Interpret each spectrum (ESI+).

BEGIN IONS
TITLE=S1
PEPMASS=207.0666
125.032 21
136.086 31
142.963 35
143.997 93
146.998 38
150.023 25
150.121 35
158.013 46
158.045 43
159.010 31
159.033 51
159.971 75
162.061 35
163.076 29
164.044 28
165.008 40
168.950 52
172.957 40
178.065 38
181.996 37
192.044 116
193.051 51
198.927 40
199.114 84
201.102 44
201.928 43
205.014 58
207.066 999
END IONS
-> Composition C11H11O4+; not identified further. This scan alone may not settle the call. tR 249 s.

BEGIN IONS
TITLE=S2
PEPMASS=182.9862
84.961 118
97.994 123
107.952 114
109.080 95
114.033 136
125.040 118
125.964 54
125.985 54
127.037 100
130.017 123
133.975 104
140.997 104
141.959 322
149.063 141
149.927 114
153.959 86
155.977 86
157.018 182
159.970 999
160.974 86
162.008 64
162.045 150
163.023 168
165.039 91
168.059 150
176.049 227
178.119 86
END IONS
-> Tentative composition C9H4NaOS+. This scan alone may not settle the call. Much of the strong signal is not assigned to this ion. tR 199 s.

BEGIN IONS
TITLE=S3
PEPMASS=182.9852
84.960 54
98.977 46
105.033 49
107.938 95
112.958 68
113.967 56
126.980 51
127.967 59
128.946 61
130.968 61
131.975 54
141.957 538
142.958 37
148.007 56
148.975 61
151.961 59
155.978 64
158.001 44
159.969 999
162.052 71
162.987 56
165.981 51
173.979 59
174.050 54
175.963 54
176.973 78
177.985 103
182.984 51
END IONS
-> Reads as inorganic or metal-containing ion. Estimated probability 0.80. tR 70 s.

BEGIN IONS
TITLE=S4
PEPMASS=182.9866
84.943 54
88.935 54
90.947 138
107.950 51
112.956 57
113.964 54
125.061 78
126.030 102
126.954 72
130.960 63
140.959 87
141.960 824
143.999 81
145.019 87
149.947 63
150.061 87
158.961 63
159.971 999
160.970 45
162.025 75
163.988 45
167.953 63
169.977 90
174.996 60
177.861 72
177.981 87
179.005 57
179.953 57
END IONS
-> Reads as inorganic or metal-containing ion. This scan alone may not settle the call. Estimated probability 0.75. tR 101 s.

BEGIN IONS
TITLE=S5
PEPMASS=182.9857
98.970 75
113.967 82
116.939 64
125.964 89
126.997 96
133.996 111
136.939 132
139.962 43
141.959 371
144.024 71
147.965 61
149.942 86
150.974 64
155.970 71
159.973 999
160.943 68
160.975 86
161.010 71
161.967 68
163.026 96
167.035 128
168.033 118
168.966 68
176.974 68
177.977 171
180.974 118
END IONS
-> Reads as inorganic or metal-containing ion. This scan alone may not settle the call. Estimated probability 0.78. tR 102 s.

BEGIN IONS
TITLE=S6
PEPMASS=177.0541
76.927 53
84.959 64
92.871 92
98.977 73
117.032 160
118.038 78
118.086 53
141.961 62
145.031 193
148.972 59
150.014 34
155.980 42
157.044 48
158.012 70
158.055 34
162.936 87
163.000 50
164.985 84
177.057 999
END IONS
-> Neutral losses: C2H4O2 to 117.032. Formula: undetermined. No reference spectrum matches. tR 185 s.

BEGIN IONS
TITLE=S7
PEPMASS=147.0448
88.953 37
119.049 145 C8H7O+ (loss of CO)
123.963 49
128.943 38
147.045 999 C9H7O2+ (precursor)
END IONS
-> Tentative composition C9H7O2+. Estimated probability 0.54. tR 177 s.

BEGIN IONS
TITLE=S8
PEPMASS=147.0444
91.055 61 C7H7+ (loss of C2O2)
92.059 38
117.020 61
119.015 48
119.050 299 C8H7O+ (loss of CO)
120.054 54
129.071 34
132.037 67
147.044 999 C9H7O2+ (precursor)
END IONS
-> Composition C9H7O2+; not identified further. This scan alone may not settle the call. Estimated probability 0.96. tR 176 s.

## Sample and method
Sample origin: Citrus medica
Acquired on: maXis 4G
Preparation in this study: Leaf tissue extracted with ethanol; LC-MS on a maXis 4G QTOF, plate-based runs with ethanol blanks and pooled QC injections.
Sample: material: leaf; strain: Citron; extract: ethanol
Project: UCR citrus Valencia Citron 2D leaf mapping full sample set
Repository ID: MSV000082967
